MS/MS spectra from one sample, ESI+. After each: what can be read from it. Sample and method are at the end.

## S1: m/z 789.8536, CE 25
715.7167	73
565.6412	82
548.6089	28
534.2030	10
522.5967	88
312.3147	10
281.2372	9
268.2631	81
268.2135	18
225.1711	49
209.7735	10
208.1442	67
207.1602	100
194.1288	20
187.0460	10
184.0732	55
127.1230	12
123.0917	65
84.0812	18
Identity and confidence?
Fragments with one fitting formula: 123.0917 C7H11N2+, 84.0812 C5H10N+. The spectrum may be mixed. RT = 16.0 min

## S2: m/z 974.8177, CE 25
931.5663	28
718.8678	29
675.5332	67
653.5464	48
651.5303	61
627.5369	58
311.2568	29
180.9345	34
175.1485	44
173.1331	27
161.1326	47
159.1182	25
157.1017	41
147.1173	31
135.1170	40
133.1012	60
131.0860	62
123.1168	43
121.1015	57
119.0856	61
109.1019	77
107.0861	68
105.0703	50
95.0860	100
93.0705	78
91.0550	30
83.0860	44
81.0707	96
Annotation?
Ion C63H108NO6+, likely [M+NH4]+ of C63H104O6; structure open. Likely class: Glycerolipids. Confidence 0.96. RT = 16.0 min.
Fragment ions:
81.0707 = C6H9+
83.0860 = C6H11+
91.0550 = C7H7+
93.0705 = C7H9+
95.0860 = C7H11+
105.0703 = C8H9+
107.0861 = C8H11+
109.1019 = C8H13+
119.0856 = C9H11+
121.1015 = C9H13+
123.1168 = C9H15+
131.0860 = C10H11+
133.1012 = C10H13+
135.1170 = C10H15+
147.1173 = C11H15+
157.1017 = C12H13+
159.1182 = C12H15+
161.1326 = C12H17+
173.1331 = C13H17+
175.1485 = C13H19+
627.5369 = C41H71O4+

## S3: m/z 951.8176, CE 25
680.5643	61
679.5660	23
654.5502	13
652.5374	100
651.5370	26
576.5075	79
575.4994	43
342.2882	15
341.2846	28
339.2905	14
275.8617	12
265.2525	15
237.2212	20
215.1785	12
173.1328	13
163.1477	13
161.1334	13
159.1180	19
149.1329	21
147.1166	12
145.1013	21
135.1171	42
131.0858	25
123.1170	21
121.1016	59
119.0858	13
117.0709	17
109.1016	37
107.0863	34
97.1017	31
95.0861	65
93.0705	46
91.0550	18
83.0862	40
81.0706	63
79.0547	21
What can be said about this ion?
The ion is C61H108NO6+. Likely class: Glycerolipids. The selected precursor is its M+1 isotope peak. Confidence 0.94. RT = 16.2 min

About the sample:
Organism: Homo sapiens
MS platform: Thermo Q Exactive Orbitrap
Method: positive ion mode
Extract: methanol-chloroform lipid extraction
Medium: DMEM with 10% fetal bovine serum
Genotype: STBD1 knockdown (shSTBD1)
Material: renal cancer cells
Strain: RCC4
Project: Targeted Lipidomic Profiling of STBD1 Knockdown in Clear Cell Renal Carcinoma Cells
